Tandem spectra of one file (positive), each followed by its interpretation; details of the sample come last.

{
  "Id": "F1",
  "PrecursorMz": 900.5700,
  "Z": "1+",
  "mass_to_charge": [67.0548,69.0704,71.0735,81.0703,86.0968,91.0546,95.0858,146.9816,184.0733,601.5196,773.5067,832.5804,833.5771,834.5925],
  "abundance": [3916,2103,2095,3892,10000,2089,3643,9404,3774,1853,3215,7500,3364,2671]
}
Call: Tentative composition C49H84NNaO10P+. Another ion of the same compound would help confirm this. Retention time: 5.5 min.
Peak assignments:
  m/z 67.0548 C5H7+
  m/z 69.0704 C5H9+
  m/z 81.0703 C6H9+
  m/z 86.0968 C5H12N+
  m/z 91.0546 C7H7+
  m/z 95.0858 C7H11+
  m/z 146.9816 C2H5NaO4P+

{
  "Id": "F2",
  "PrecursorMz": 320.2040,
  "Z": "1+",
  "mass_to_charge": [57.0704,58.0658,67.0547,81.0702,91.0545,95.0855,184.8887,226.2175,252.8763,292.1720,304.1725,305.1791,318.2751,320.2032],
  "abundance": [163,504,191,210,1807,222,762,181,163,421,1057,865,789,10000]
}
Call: Small ions: 95.0855 C7H11+, 91.0545 C7H7+, 81.0702 C6H9+, 67.0547 C5H7+, 58.0658 C3H8N+, 57.0704 C4H9+. No formula scored well. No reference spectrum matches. Retention time: 5.5 min.

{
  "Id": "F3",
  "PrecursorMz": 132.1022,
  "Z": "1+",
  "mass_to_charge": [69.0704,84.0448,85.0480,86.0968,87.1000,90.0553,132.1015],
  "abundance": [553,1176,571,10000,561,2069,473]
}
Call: Tentatively Leucine, CC(C)CC(N)C(=O)O or a related isomer (C6H13NO2, [M+H]+). Class: Carboxylic acids and derivatives. Retention time: 5.6 min.
Possible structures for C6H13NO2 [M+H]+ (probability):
  64% Leucine, CC(C)CC(N)C(=O)O
  5% Isoleucine, CCC(C)C(N)C(=O)O
  31% none of these
Peak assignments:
  m/z 69.0704 C5H9+ (loss of CH5NO2)
  m/z 84.0448 C4H6NO+ (loss of C2H8O)
  m/z 86.0968 C5H12N+ (loss of CH2O2)
  m/z 90.0553 C3H8NO2+ (loss of C3H6)
  m/z 132.1015 C6H14NO2+ (precursor)

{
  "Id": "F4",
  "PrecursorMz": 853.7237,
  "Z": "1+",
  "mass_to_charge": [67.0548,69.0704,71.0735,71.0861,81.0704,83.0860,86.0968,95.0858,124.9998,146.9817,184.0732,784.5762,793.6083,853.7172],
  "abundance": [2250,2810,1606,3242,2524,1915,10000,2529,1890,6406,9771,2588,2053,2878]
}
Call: Small ions: 95.0858 C7H11+, 86.0968 C5H12N+, 83.0860 C6H11+, 81.0704 C6H9+, 71.0861 C5H11+, 69.0704 C5H9+, 67.0548 C5H7+. No formula scored well. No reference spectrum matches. Retention time: 5.5 min.

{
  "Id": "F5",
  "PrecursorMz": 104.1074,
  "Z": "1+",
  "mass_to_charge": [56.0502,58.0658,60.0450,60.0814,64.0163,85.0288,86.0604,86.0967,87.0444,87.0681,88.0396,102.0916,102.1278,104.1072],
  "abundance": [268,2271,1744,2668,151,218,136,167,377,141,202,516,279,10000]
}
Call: Tentative composition C5H14NO+. Possibly formed in the source. Retention time: 5.6 min.
Peak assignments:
  m/z 56.0502 C3H6N+ (loss of C2H8O)
  m/z 58.0658 C3H8N+ (loss of C2H6O)
  m/z 60.0450 C2H6NO+ (loss of C3H8)
  m/z 60.0814 C3H10N+ (loss of C2H4O)
  m/z 86.0967 C5H12N+ (loss of H2O)
  m/z 104.1072 C5H14NO+ (precursor)

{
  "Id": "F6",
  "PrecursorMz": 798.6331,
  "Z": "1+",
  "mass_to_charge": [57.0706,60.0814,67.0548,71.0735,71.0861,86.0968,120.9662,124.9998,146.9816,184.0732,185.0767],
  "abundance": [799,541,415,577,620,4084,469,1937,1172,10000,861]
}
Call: Likely the lipid PC O-38:3 (C46H88NO7P, [M+H]+). A better scan would help confirm this. Retention time: 5.5 min.
Peak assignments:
  m/z 57.0706 C4H9+
  m/z 60.0814 C3H10N+
  m/z 67.0548 C5H7+
  m/z 71.0861 C5H11+
  m/z 86.0968 C5H12N+
  m/z 124.9998 C2H6O4P+
  m/z 184.0732 C5H15NO4P+

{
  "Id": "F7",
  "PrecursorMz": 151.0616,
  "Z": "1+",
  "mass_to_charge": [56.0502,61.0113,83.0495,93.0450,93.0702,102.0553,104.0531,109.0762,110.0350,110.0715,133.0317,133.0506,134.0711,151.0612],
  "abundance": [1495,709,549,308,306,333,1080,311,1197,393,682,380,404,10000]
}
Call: Composition C6H7N4O+; not identified further. Retention time: 5.6 min.

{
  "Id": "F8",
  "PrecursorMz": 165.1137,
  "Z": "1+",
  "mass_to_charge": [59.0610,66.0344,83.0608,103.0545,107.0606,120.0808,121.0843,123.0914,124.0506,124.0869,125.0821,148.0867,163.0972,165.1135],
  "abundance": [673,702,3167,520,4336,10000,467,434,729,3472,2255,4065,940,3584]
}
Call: Composition C8H13N4+; not identified further. Retention time: 5.6 min.
Peak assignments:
  m/z 59.0610 C2H7N2+
  m/z 66.0344 C4H4N+ (loss of C4H9N3)
  m/z 83.0608 C4H7N2+ (loss of C4H6N2)
  m/z 107.0606 C6H7N2+ (loss of C2H6N2)
  m/z 123.0914 C7H11N2+ (loss of CH2N2)
  m/z 124.0869 C6H10N3+ (loss of C2H3N)
  m/z 125.0821 C5H9N4+ (loss of C3H4)
  m/z 148.0867 C8H10N3+ (loss of NH3)
  m/z 165.1135 C8H13N4+ (precursor)

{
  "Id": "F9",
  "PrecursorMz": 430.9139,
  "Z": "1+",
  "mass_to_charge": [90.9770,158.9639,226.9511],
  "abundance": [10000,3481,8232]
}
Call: Likely inorganic or metal-containing ion. Retention time: 5.5 min.

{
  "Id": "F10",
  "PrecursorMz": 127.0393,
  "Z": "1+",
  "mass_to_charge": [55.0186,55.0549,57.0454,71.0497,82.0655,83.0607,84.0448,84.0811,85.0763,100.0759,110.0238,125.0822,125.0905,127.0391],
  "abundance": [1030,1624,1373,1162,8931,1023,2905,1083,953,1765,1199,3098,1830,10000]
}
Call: Small ions: 71.0497 C4H7O+, 57.0454 C2H5N2+, 55.0549 C4H7+, 55.0186 C3H3O+. No formula scored well. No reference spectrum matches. Retention time: 5.6 min.

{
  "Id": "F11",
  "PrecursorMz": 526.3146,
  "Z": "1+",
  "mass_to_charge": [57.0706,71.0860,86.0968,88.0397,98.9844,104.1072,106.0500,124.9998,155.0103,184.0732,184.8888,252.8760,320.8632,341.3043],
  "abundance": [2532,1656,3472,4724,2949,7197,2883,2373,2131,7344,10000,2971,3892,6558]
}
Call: Composition C24H49NO9P+; not identified further. Class: Glycerophospholipids. Retention time: 5.6 min.
Peak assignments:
  m/z 57.0706 C4H9+
  m/z 71.0860 C5H11+
  m/z 86.0968 C5H12N+
  m/z 88.0397 C3H6NO2+
  m/z 98.9844 H4O4P+
  m/z 104.1072 C5H14NO+
  m/z 106.0500 C3H8NO3+
  m/z 124.9998 C2H6O4P+
  m/z 155.0103 C3H8O5P+
  m/z 184.0732 C5H15NO4P+
  m/z 341.3043 C21H41O3+

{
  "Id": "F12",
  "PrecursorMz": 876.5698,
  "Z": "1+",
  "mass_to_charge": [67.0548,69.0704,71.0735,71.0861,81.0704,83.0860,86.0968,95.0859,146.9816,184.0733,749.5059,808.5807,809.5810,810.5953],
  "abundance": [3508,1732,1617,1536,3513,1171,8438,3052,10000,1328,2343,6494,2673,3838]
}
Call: Small ions: 95.0859 C7H11+, 86.0968 C5H12N+, 83.0860 C6H11+, 81.0704 C6H9+, 71.0861 C5H11+, 69.0704 C5H9+, 67.0548 C5H7+. No formula scored well. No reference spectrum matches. Retention time: 5.6 min.

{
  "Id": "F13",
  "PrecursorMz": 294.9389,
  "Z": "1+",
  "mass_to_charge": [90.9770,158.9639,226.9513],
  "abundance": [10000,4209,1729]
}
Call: Likely inorganic or metal-containing ion. Retention time: 5.6 min.

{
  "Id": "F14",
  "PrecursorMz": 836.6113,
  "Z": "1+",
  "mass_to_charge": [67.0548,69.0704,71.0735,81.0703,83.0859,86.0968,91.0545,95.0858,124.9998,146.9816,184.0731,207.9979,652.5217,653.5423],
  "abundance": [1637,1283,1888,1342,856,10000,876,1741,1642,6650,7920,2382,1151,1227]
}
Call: A weak lead: PC 40:6, C48H84NO8P, [M+H]+. What was isolated is the M+2 isotope of that ion. Retention time: 5.5 min.

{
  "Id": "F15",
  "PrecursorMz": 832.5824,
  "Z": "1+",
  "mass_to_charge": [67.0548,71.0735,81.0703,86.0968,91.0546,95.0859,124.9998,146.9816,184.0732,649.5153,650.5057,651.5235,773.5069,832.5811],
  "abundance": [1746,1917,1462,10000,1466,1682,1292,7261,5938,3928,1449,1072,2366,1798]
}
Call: Tentative composition C46H84NNaO8P+. Class: Glycerophospholipids. Retention time: 5.5 min.
Peak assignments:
  m/z 67.0548 C5H7+
  m/z 81.0703 C6H9+
  m/z 86.0968 C5H12N+
  m/z 91.0546 C7H7+
  m/z 95.0859 C7H11+
  m/z 146.9816 C2H5NaO4P+
  m/z 832.5811 C46H84NNaO8P+ (precursor)

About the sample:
Mass spectrometer: Q Exactive Plus
Sample: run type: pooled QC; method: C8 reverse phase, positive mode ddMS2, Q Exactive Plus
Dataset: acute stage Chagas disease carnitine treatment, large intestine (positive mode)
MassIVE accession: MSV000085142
